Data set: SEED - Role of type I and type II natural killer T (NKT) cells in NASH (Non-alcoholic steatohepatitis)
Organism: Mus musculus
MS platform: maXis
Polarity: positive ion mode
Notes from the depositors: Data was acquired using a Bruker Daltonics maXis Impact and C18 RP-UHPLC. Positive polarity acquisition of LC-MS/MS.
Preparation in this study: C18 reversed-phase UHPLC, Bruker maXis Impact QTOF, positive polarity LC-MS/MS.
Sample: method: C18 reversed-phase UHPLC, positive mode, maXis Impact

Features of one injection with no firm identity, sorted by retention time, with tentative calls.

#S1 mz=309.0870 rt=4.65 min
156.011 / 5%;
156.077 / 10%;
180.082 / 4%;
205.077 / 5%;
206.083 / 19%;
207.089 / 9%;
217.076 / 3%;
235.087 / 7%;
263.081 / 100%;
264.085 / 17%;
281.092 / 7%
[M+H]+ of C17H12N2O4, probably Flazin, O=C(O)c1cc2c([nH]c3ccccc32)c(-c2ccc(CO)o2)n1. Likely class: Harmala alkaloids.
Peak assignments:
  281.092 C16H13N2O3+ loss of CO
  263.081 C16H11N2O2+ loss of CH2O2
  235.087 C15H11N2O+ loss of C2H2O3
  205.077 C14H9N2+
Structure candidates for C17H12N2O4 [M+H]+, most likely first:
  80% Flazin, O=C(O)c1cc2c([nH]c3ccccc32)c(-c2ccc(CO)o2)n1
  20% something else

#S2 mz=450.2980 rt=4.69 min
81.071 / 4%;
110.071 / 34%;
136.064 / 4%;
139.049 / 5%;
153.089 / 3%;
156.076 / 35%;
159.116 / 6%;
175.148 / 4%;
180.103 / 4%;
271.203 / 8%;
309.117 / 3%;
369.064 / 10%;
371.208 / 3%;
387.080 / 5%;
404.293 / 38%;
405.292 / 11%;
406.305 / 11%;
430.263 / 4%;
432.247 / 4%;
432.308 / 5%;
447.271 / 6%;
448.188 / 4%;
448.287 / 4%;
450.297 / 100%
Ion C24H40N3O5+, likely [M+H]+ of C24H39N3O5; structure open. Likely class: Carboxylic acids and derivatives.
Peak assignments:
  450.297 C24H40N3O5+ precursor
  404.293 C23H38N3O3+ loss of CH2O2
  271.203 C14H27N2O3+
  180.103 C10H14NO2+
  175.148 C13H19+
  159.116 C12H15+
  156.076 C6H10N3O2+
  139.049 C6H7N2O2+
  136.064 C7H8N2O+•
  110.071 C5H8N3+
  81.071 C6H9+

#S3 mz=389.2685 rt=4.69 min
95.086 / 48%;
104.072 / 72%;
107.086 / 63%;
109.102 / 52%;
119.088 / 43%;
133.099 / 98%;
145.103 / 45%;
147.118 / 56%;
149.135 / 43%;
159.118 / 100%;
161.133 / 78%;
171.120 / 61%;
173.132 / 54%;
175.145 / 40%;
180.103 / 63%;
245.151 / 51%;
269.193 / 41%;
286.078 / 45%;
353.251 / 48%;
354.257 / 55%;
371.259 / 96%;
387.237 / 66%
Composition C24H37O4+; not identified further.

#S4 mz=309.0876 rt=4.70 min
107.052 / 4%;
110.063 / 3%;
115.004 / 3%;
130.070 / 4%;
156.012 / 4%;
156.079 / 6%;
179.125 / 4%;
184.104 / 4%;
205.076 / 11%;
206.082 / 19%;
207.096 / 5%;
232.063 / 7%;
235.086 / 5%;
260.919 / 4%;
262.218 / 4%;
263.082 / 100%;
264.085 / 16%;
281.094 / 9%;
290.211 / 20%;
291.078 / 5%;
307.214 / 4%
Best ion formula, uncertain: C17H13N2O4+.
Peak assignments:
  291.078 C17H11N2O3+ loss of H2O
  263.082 C16H11N2O2+ loss of CH2O2
  205.076 C14H9N2+
Structure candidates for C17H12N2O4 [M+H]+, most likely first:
  40% Flazin, O=C(O)c1cc2c([nH]c3ccccc32)c(-c2ccc(CO)o2)n1
  60% something else

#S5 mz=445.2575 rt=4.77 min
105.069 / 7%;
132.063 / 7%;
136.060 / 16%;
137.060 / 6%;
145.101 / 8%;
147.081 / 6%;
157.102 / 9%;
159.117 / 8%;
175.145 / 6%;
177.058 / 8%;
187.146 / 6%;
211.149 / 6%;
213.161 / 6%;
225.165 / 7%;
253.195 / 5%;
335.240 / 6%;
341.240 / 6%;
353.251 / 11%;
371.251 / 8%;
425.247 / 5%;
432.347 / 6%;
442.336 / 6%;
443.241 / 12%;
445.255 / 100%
Best ion formula, uncertain: C24H38NaO6+. A better scan would help confirm this.

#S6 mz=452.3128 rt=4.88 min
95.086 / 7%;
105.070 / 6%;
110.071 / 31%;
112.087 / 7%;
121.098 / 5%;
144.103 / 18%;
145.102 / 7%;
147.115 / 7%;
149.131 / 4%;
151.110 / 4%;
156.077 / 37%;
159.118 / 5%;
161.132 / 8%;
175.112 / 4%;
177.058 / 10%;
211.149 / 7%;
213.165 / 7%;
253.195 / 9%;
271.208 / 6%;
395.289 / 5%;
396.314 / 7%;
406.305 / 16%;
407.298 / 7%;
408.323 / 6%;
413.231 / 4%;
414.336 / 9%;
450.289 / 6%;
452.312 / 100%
Ion C24H42N3O5+, likely [M+H]+ of C24H41N3O5; structure open. Likely class: Carboxylic acids and derivatives. A better scan would help confirm this.
Peak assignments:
  452.312 C24H42N3O5+ precursor
  408.323 C23H42N3O3+ loss of CO2
  406.305 C23H40N3O3+ loss of CH2O2
  395.289 C22H39N2O4+ loss of C2H3NO
  213.165 C16H21+
  211.149 C16H19+
  177.058 C13H7N+•
  175.112 C12H15O+
  161.132 C12H17+
  159.118 C12H15+
  156.077 C6H10N3O2+
  151.110 C8H13N3+•
  145.102 C11H13+
  144.103 C7H14NO2+
  112.087 C5H10N3+
  110.071 C5H8N3+
  105.070 C8H9+
  95.086 C7H11+
Structure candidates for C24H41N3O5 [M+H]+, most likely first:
  10% O=C(O)CCCCCCCCCCCCCCCCC(=O)NC(Cc1cnc[nH]1)C(=O)O (in silico)
  3% O=C(CCCCCCCC1OC1CCCCCCCCO)NC(Cc1cnc[nH]1)C(=O)O (in silico)
  87% something else

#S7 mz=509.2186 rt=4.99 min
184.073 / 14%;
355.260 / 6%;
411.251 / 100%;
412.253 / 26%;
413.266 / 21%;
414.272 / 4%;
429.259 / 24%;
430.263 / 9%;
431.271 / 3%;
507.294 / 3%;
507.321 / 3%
Ion C24H38NaO8S+, likely [M+Na]+ of C24H38O8S; structure open. A better scan would help confirm this.
Peak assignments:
  413.266 C24H38NaO4+ loss of O4S
  411.251 C24H36NaO4+ loss of H2O4S
  355.260 C22H36NaO2+
  184.073 C9H12O4+•

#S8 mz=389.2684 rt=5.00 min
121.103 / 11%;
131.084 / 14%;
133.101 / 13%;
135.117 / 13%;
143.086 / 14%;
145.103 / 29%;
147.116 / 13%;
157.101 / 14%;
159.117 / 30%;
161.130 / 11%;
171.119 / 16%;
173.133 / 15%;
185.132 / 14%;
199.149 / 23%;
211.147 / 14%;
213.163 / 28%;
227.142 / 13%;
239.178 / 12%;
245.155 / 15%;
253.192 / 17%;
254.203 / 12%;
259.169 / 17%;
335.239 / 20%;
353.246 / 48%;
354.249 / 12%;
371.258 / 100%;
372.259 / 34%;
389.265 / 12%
Likely CC(CCC(=O)O)C1CCC2C3C(O)C(O)C4CC(O)CCC4(C)C3CC(O)C12C or a close isomer (C24H40O6, [M+H-2H2O]+).
Peak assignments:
  389.265 C24H37O4+ precursor
  371.258 C24H35O3+ loss of H2O
  335.239 C24H31O+ loss of 3 H2O
  259.169 C17H23O2+
  254.203 C19H26+•
  245.155 C16H21O2+
  213.163 C16H21+
  211.147 C16H19+
  199.149 C15H19+
  185.132 C14H17+
  173.133 C13H17+
  159.117 C12H15+
  157.101 C12H13+
  147.116 C11H15+
  143.086 C11H11+
  135.117 C10H15+
  133.101 C10H13+
Structure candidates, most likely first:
  11% 3beta,7alpha,12alpha-Trihydroxychol-5-en-24-oic Acid, CC(CCC(=O)O)C1CCC2C3C(O)C=C4CC(O)CCC4(C)C3CC(O)C12C as [M+H-H2O]+
  5% CC(CCC(=O)O)C1CCC2C3C(O)C(O)C4CC(O)CCC4(C)C3CC(O)C12C as [M+H-2H2O]+
  4% CC(CCC(=O)O)C1CCC2C3C(=O)C(O)C4CC(O)CCC4(C)C3CCC12C as [M+H-H2O]+
  80% something else
